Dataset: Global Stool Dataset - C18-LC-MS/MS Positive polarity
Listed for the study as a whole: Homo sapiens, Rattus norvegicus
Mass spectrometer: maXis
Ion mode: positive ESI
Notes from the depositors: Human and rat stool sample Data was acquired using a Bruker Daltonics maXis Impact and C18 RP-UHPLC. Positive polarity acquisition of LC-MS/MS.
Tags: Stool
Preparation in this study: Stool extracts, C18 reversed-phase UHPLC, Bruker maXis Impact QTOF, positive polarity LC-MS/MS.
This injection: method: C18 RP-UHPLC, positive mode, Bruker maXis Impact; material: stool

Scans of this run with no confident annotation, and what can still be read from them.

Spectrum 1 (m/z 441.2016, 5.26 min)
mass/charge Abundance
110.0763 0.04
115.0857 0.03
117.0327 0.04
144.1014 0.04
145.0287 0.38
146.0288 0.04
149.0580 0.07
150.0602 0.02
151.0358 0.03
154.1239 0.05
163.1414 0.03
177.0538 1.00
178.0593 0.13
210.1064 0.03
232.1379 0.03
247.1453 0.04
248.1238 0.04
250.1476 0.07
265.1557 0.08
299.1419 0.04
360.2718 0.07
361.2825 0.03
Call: Likely Diferuloyl putrescine, COc1cc(C=CC(=O)NCCCCNC(=O)C=Cc2ccc(O)c(OC)c2)ccc1O (C24H28N2O6, [M+H]+). Likely class: Cinnamic acids and derivatives. A better scan would help confirm this.
Chance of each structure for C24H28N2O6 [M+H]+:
  Diferuloyl putrescine, COc1cc(C=CC(=O)NCCCCNC(=O)C=Cc2ccc(O)c(OC)c2)ccc1O, p=0.88
  none of these, p=0.12
Peaks:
  299.1419: C22H19O+
  177.0538: C10H9O3+ feruloyl acylium
  145.0287: C9H5O2+

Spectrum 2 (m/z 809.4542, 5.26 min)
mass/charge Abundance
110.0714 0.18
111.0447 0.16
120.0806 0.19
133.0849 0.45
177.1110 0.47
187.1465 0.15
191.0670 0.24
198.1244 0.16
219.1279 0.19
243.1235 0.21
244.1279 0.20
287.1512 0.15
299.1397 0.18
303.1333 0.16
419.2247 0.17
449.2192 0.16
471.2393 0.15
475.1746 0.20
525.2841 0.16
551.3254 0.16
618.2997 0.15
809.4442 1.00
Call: Low-mass fragments fit 120.0806 C8H10N+. No formula scored well. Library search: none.

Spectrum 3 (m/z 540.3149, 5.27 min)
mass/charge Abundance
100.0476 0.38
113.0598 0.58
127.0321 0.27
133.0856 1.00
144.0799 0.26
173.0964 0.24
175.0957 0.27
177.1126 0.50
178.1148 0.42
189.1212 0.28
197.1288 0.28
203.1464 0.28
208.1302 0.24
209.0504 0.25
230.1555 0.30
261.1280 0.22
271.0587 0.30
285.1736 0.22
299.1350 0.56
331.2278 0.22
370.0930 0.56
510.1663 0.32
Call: Low-mass fragments fit 144.0799 C10H10N+, 133.0856 C6H13O3+, 113.0598 C6H9O2+. No formula scored well. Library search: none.

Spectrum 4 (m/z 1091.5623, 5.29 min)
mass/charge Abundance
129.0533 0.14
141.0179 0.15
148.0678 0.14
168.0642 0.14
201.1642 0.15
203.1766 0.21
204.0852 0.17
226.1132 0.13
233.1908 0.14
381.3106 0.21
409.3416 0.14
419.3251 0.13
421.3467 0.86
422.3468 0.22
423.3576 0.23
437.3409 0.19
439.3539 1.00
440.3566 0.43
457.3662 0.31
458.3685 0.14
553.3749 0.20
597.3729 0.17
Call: Ion formula probably C53H87O23+. A better scan would help confirm this.

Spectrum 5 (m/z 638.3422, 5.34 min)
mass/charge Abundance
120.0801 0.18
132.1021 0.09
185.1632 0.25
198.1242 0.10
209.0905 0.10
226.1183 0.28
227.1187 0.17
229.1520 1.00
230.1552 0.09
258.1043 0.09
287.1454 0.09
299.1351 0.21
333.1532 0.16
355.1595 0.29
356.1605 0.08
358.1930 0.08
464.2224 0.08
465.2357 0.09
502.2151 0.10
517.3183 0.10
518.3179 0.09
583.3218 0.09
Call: Low-mass fragments fit 132.1021 C6H14NO2+, 120.0801 C8H10N+. No formula scored well. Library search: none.

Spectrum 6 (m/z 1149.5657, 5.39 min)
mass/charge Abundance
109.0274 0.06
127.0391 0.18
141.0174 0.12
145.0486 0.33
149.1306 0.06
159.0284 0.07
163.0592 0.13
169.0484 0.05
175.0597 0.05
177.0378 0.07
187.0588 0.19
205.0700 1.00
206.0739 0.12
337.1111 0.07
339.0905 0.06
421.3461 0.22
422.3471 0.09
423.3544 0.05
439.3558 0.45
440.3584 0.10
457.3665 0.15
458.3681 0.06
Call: Tentatively CC(=O)OC1C(OC2OC(C)C(O)C(O)C2O)C(C)(C)CC2C3=CCC4C5(C)CCC(OC6OC(C(=O)O)C(O)C(OC7OC(CO)C(O)C7O)C6OC6OC(CO)C(O)C(O)C6O)C(C)(C)C5CCC4(C)C3(C)CC(O)C21CO or a related isomer (C55H88O25, [M+H]+).
Peaks:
  457.3665: C30H49O3+
  439.3558: C30H47O2+
  421.3461: C30H45O+
  339.0905: C12H19O11+
  337.1111: C13H21O10+
  205.0700: C8H13O6+
  187.0588: C8H11O5+
  175.0597: C7H11O5+
  169.0484: C8H9O4+
  163.0592: C6H11O5+
  159.0284: C6H7O5+
  145.0486: C6H9O4+
  141.0174: C6H5O4+
  127.0391: C6H7O3+
  109.0274: C6H5O2+

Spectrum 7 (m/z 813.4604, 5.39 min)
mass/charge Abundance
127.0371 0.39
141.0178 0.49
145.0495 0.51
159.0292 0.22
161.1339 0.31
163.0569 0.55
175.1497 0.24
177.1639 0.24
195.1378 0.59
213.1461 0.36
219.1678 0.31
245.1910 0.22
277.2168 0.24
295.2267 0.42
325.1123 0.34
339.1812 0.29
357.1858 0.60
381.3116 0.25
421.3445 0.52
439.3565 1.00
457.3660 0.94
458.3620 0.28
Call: Ion formula probably C42H69O15+.
Chance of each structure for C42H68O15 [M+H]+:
  CC1(CO)CCC2(CO)C(O)CC3(C)C(=CCC4C5(C)CCC(OC6OC(C(=O)O)C(O)C(OC7OC(CO)C(O)C(O)C7O)C6O)C(C)(C)C5CCC43C)C2C1, p=0.15
  Kudzusaponin SA1, CC1(C)CC2C3=CCC4C5(C)CCC(OC6OC(C(=O)O)C(O)C(O)C6OC6OC(CO)C(O)C(O)C6O)C(C)(CO)C5CCC4(C)C3(C)CCC2(C)C(O)C1O, p=0.11
  CC1(CO)CC(O)C2(C)CCC3(C)C(=CCC4C5(C)CCC(OC6OC(C(=O)O)C(O)C(O)C6OC6OC(CO)C(O)C(O)C6O)C(C)(CO)C5CCC43C)C2C1, p=0.03
  none of these, p=0.71
Peaks:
  457.3660: C30H49O3+
  439.3565: C30H47O2+
  421.3445: C30H45O+
  357.1858: C25H25O2+
  339.1812: C18H27O6+
  325.1123: C12H21O10+
  295.2267: C18H31O3+
  277.2168: C18H29O2+
  195.1378: C12H19O2+
  177.1639: C13H21+
  159.0292: C6H7O5+
  145.0495: C6H9O4+
  141.0178: C6H5O4+

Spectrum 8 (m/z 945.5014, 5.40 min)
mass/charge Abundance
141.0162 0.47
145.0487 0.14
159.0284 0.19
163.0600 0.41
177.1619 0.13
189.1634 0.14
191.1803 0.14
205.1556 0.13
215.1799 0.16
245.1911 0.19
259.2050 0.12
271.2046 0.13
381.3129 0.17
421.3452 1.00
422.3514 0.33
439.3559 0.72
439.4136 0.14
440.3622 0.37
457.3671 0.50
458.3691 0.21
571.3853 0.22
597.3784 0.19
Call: Tentatively CC1(C)CC2C3=CCC4C5(C)CCC(OC6OC(C(=O)O)C(O)C(O)C6OC6OC(CO)C(O)C(O)C6O)C(C)(CO)C5CCC4(C)C3(C)CCC2(C)C(O)C1OC1OCC(O)C(O)C1O or a related isomer (C47H76O19, [M+H]+).
Chance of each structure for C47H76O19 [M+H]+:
  Kudzusaponin SA2, CC1(C)CC2C3=CCC4C5(C)CCC(OC6OC(C(=O)O)C(O)C(O)C6OC6OC(CO)C(O)C(O)C6O)C(C)(CO)C5CCC4(C)C3(C)CCC2(C)C(OC2OCC(O)C(O)C2O)C1O, p=0.20
  CC1(C)CC2C3=CCC4C5(C)CCC(OC6OC(C(=O)O)C(O)C(O)C6OC6OC(CO)C(O)C(O)C6O)C(C)(CO)C5CCC4(C)C3(C)CCC2(C)C(O)C1OC1OCC(O)C(O)C1O, p=0.03
  none of these, p=0.77
Peaks:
  597.3784: C36H53O7+
  571.3853: C31H55O9+
  457.3671: C30H49O3+
  440.3622: C30H48O2+•
  439.4136: C28H55O3+
  439.3559: C30H47O2+
  421.3452: C30H45O+
  381.3129: C27H41O+
  271.2046: C19H27O+
  259.2050: C18H27O+
  215.1799: C16H23+
  189.1634: C14H21+
  163.0600: C6H11O5+
  159.0284: C6H7O5+
  145.0487: C6H9O4+

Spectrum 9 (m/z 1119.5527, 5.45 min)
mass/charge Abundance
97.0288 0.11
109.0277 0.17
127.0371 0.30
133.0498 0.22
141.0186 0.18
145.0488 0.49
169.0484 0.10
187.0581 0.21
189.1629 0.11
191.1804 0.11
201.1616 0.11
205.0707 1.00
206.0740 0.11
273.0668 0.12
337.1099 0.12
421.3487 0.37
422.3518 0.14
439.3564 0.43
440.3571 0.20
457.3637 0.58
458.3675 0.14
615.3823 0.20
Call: Ion formula probably C54H87O24+. The call may need more than this one scan.
Peaks:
  439.3564: C30H47O2+
  205.0707: C8H13O6+
  189.1629: C14H21+
  169.0484: C8H9O4+
  145.0488: C6H9O4+
  141.0186: C6H5O4+
  133.0498: C5H9O4+
  109.0277: C6H5O2+
  97.0288: C5H5O2+

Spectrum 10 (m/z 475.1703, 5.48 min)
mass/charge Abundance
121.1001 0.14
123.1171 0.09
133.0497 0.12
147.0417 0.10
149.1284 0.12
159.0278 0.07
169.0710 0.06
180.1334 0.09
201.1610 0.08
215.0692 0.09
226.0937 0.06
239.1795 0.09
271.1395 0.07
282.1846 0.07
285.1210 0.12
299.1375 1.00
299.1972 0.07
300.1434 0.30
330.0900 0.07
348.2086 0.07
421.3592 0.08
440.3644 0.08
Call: Losses from the precursor: C6H8O6 to 299.1375. Low-mass fragments fit 123.1171 C9H15+, 121.1001 C9H13+. No formula scored well. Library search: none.

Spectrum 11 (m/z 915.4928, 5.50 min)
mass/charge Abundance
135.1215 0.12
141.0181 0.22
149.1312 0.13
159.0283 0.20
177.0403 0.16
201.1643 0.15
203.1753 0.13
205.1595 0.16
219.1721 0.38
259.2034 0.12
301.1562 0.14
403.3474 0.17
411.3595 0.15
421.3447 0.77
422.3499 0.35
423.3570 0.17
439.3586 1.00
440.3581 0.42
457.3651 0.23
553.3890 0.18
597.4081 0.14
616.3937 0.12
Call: The ion is C46H75O18+. A better scan would help confirm this.

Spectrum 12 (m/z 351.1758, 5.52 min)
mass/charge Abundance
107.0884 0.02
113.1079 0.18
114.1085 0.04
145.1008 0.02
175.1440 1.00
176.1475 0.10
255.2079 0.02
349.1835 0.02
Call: Ion formula probably C14H27N2O8+.
Chance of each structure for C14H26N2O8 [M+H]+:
  O=C(O)C1OC(OCCOCCN2CCNCC2)C(O)C(O)C1O (in silico), p=0.12
  none of these, p=0.88
Peaks:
  175.1440: C8H19N2O2+
  113.1079: C6H13N2+

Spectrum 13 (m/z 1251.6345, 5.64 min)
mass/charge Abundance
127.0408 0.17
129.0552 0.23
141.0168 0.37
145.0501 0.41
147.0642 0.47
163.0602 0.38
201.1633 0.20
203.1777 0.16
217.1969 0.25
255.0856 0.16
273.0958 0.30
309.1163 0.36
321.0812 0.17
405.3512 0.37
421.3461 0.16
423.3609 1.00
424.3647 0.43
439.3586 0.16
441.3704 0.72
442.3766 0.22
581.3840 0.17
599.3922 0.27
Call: Tentatively CC1OC(OC2C(OC3C(OC4C(O)C(C(=O)O)OC(OC5CCC6(C)C(CCC7(C)C6CC=C6C8CC(C)(C)CCC8(CO)C(O)CC67C)C5(C)C)C4OC4OC(CO)C(O)C(O)C4O)OC(CO)C(O)C3O)OC(C)C(O)C2O)C(O)C(O)C1O or a related isomer (C60H98O27, [M+H]+).
Peaks:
  441.3704: C30H49O2+
  423.3609: C30H47O+
  421.3461: C30H45O+
  405.3512: C30H45+
  321.0812: C12H17O10+
  309.1163: C12H21O9+
  273.0958: C12H17O7+
  255.0856: C12H15O6+
  201.1633: C15H21+
  163.0602: C6H11O5+
  147.0642: C6H11O4+
  145.0501: C6H9O4+
  129.0552: C6H9O3+

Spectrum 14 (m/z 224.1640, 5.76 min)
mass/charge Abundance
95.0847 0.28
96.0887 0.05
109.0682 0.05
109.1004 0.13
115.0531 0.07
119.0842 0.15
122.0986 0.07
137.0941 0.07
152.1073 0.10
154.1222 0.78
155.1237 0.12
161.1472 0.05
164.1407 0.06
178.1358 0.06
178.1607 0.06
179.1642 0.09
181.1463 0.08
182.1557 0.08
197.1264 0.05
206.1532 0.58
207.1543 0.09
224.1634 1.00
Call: The ion is C13H22NO2+. A better scan would help confirm this.
Peaks:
  224.1634: C13H22NO2+ precursor
  206.1532: C13H20NO+ (H2O lost)
  154.1222: C9H16NO+ (C4H6O lost)
  152.1073: C9H14NO+ (C4H8O lost)
  119.0842: C9H11+
  115.0531: C9H7+
  109.1004: C8H13+
  95.0847: C7H11+

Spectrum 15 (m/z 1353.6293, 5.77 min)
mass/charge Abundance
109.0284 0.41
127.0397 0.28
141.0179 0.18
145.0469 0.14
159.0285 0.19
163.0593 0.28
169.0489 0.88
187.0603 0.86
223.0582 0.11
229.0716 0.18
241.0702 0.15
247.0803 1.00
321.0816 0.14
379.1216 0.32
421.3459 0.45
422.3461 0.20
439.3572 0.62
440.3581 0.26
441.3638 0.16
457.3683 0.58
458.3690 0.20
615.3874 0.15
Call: Likely formula C63H100O31 ([M+H]+, ion C63H101O31+).
Chance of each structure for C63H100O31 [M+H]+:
  CC(=O)OCC1OC(OC2C(O)COC(OC3C(O)C(C)(C)CC4C5=CCC6C7(C)CCC(OC8OC(C(=O)O)C(O)C(O)C8OC8OC(CO)C(O)C(O)C8OC8OC(CO)C(O)C(O)C8O)C(C)(CO)C7CCC6(C)C5(C)CCC43C)C2O)C(O)C(O)C1OC(C)=O (in silico), p=0.07
  CC(=O)OCC1OC(OC2C(O)COC(OC3C(O)C(C)(C)CC4C5=CCC6C7(C)CCC(OC8OC(C(=O)O)C(O)C(O)C8OC8OC(CO)C(O)C(O)C8OC8OC(CO)C(O)C(O)C8O)C(C)(CO)C7CCC6(C)C5(C)CCC43C)C2O)C(O)C(OC(C)=O)C1O (in silico), p=0.05
  none of these, p=0.88
Peaks:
  457.3683: C30H49O3+
  439.3572: C30H47O2+
  421.3459: C30H45O+
  379.1216: C15H23O11+
  321.0816: C12H17O10+
  247.0803: C10H15O7+
  241.0702: C11H13O6+
  187.0603: C8H11O5+
  169.0489: C8H9O4+
  163.0593: C6H11O5+
  159.0285: C6H7O5+
  141.0179: C6H5O4+
  109.0284: C6H5O2+

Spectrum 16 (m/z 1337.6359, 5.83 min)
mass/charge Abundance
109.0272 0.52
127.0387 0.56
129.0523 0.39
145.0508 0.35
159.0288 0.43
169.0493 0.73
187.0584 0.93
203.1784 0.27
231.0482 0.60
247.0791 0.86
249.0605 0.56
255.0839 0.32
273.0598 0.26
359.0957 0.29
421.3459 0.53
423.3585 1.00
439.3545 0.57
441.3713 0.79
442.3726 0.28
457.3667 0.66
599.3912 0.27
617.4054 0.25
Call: The ion is C63H101O30+.
Peaks:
  457.3667: C30H49O3+
  441.3713: C30H49O2+
  439.3545: C30H47O2+
  421.3459: C30H45O+
  359.0957: C15H19O10+
  273.0598: C11H13O8+
  249.0605: C9H13O8+
  231.0482: C9H11O7+
  203.1784: C15H23+
  169.0493: C8H9O4+
  159.0288: C6H7O5+
  127.0387: C6H7O3+
  109.0272: C6H5O2+

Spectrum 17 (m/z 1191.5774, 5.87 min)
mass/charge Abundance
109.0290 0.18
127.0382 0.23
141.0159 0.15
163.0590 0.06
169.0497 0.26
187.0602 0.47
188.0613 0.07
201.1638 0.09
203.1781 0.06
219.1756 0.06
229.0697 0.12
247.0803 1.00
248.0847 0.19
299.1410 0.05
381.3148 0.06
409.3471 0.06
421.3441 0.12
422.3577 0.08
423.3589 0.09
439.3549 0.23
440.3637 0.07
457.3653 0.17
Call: Likely formula C57H90O26 ([M+H]+, ion C57H91O26+). Likely class: Organooxygen compounds.
Peaks:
  457.3653: C30H49O3+
  439.3549: C30H47O2+
  423.3589: C30H47O+
  421.3441: C30H45O+
  409.3471: C29H45O+
  381.3148: C27H41O+
  299.1410: C22H19O+
  247.0803: C10H15O7+
  229.0697: C10H13O6+
  203.1781: C15H23+
  201.1638: C15H21+
  187.0602: C8H11O5+
  169.0497: C8H9O4+
  163.0590: C6H11O5+
  127.0382: C6H7O3+
  109.0290: C6H5O2+

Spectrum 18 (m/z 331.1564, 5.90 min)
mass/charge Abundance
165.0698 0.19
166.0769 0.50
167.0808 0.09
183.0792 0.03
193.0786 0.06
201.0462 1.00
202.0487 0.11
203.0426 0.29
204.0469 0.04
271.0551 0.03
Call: Likely 2-[4-[(4-chlorophenyl)-phenylmethyl]piperazin-1-yl]ethanol, OCCN1CCN(C(c2ccccc2)c2ccc(Cl)cc2)CC1 (C19H23ClN2O, [M+H]+). Likely class: Benzene and substituted derivatives.
Chance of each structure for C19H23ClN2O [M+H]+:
  2-[4-[(4-chlorophenyl)-phenylmethyl]piperazin-1-yl]ethanol, OCCN1CCN(C(c2ccccc2)c2ccc(Cl)cc2)CC1, p=0.73
  none of these, p=0.27
Peaks:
  201.0462: C13H10Cl+ (*C(c1ccccc1)c1ccc(Cl)cc1)
  166.0769: C13H10+•
  165.0698: C13H9+

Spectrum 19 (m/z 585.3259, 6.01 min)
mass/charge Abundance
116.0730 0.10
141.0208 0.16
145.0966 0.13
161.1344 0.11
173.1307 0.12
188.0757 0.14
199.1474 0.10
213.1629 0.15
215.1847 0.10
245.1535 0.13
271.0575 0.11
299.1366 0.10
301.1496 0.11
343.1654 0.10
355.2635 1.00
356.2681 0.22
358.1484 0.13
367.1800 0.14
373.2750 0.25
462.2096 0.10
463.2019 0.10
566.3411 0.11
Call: Tentatively Cholic acid glucuronide, CC(CCC(=O)O)C1CCC2C3C(O)CC4CC(OC5OC(C(=O)O)C(O)C(O)C5O)CCC4(C)C3CC(O)C12C or a related isomer (C30H48O11, [M+H]+).

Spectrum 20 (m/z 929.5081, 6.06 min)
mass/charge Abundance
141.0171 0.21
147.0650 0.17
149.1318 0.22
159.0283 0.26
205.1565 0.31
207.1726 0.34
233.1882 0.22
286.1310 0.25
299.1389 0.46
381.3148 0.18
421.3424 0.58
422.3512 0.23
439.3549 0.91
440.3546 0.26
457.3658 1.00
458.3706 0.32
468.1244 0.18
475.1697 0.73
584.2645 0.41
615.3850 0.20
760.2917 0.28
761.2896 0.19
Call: Likely formula C47H76O18 ([M+H]+, ion C47H77O18+). Likely class: Prenol lipids.
Chance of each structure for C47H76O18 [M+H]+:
  CC1OC(OC2C(OC3C(OC4CCC5(C)C(CCC6(C)C5CC=C5C7CC(C)(CO)CC(O)C7(C)CCC56C)C4(C)CO)OC(C(=O)O)C(O)C3O)OCC(O)C2O)C(O)C(O)C1O, p=0.28
  CC1OC(OC2C(OC3C(OC4CCC5(C)C(CCC6(C)C5CC=C5C7CC(C)(C)C(O)C(O)C7(C)CCC56C)C4(C)CO)OC(C(=O)O)C(O)C3O)OCC(O)C2O)C(O)C(O)C1O, p=0.03
  none of these, p=0.69
Peaks:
  615.3850: C36H55O8+
  584.2645: C25H44O15+•
  475.1697: C35H23O2+
  468.1244: C21H24O12+•
  457.3658: C30H49O3+
  439.3549: C30H47O2+
  422.3512: C30H46O+•
  381.3148: C27H41O+
  233.1882: C16H25O+
  159.0283: C6H7O5+
  149.1318: C11H17+
  147.0650: C6H11O4+
  141.0171: C6H5O4+

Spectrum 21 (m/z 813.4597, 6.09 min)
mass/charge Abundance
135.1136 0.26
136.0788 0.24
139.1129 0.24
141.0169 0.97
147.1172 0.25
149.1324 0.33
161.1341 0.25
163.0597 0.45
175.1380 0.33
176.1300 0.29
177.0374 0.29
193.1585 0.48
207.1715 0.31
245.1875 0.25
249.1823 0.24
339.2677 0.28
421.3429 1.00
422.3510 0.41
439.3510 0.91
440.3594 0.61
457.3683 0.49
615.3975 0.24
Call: Low-mass fragments fit 149.1324 C11H17+, 147.1172 C11H15+. No formula scored well. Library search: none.

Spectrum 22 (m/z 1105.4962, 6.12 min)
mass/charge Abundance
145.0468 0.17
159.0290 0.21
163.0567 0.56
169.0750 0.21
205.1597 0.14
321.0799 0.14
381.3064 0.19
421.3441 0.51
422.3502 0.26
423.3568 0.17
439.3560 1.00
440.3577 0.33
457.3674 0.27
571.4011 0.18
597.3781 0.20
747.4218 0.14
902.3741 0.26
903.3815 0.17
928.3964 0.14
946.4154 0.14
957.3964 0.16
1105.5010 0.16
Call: Ion formula probably C57H78NaO20+. This ion alone may not settle the call.
Peaks:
  1105.5010: C57H78NaO20+ precursor
  903.3815: C49H59O16+
  457.3674: C30H49O3+
  439.3560: C30H47O2+
  423.3568: C28H48NaO+
  422.3502: C28H47NaO+•
  159.0290: C6H7O5+
  145.0468: C4H10NaO4+
